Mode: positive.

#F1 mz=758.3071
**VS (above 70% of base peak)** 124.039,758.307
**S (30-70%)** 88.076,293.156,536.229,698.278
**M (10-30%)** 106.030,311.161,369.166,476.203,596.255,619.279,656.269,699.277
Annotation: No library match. No confident formula. Mass differences fit C6H10O5 to 596.255. By mass alone: 88.076 C4H10NO+. Observed at 282 s.

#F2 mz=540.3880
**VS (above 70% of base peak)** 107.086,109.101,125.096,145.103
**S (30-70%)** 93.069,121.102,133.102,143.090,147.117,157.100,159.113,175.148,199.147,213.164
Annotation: C30H54NO7+; most likely C30H50O7 as [M+NH4]+. No structure assigned. Observed at 283 s.
Annotated peaks: 213.164: C16H21+; 199.147: C15H19+; 175.148: C13H19+; 157.100: C12H13+; 147.117: C11H15+; 133.102: C10H13+; 125.096: C8H13O+; 121.102: C9H13+; 109.101: C8H13+; 107.086: C8H11+; 93.069: C7H9+

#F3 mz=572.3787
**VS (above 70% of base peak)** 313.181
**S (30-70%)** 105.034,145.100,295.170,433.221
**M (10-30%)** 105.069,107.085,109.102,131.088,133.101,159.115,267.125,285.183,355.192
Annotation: Ion formula probably C30H54NO9+. Another ion of the same compound would help confirm this. Observed at 286 s.
Annotated peaks: 313.181: C20H25O3+; 295.170: C20H23O2+; 285.183: C19H25O2+; 267.125: C17H17NO2+•; 133.101: C10H13+; 109.102: C8H13+; 107.085: C8H11+; 105.069: C8H9+; 105.034: C7H5O+

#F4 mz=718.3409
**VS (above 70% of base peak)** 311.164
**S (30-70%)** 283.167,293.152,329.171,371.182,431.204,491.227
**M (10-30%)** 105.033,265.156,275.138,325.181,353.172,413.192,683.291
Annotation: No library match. Candidate ion formulas, none certain: C30H57NO16P+, score 0.14. Observed at 287 s.

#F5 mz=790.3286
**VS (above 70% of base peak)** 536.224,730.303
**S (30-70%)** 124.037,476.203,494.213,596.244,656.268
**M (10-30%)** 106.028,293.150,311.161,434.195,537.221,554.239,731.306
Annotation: Ion formula probably C39H52NO16+. Observed at 289 s.
Annotated peaks: 730.303: C37H48NO14+; 656.268: C34H42NO12+; 554.239: C30H36NO9+; 494.213: C25H34O10+•; 434.195: C26H28NO5+; 106.028: C6H4NO+

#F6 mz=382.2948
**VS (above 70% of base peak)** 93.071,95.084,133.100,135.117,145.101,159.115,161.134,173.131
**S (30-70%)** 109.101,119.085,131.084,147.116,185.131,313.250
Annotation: Ion formula probably C22H40NO4+. Observed at 292 s.
Annotated peaks: 147.116: C11H15+; 145.101: C11H13+; 135.117: C10H15+; 133.100: C10H13+; 119.085: C9H11+; 109.101: C8H13+; 95.084: C7H11+; 93.071: C7H9+

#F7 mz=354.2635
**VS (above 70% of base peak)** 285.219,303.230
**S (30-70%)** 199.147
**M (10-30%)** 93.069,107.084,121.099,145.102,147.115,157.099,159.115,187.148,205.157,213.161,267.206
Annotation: The ion is C20H36NO4+. Observed at 292 s.

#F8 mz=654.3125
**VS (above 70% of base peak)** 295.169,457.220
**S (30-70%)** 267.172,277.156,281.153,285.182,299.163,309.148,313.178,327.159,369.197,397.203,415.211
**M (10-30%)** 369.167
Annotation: The ion is C32H48NO13+. This scan alone may not settle the call. Observed at 296 s.
Annotated peaks: 457.220: C26H33O7+; 415.211: C24H31O6+; 397.203: C24H29O5+; 327.159: C20H23O4+; 313.178: C20H25O3+; 309.148: C20H21O3+; 299.163: C19H23O3+; 295.169: C20H23O2+; 281.153: C19H21O2+

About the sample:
Species: Euphorbia cyparissias
Acquired on: Maxis II q-TOF
Preparation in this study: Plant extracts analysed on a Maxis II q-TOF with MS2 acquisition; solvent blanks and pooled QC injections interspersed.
Study: Various plant parts
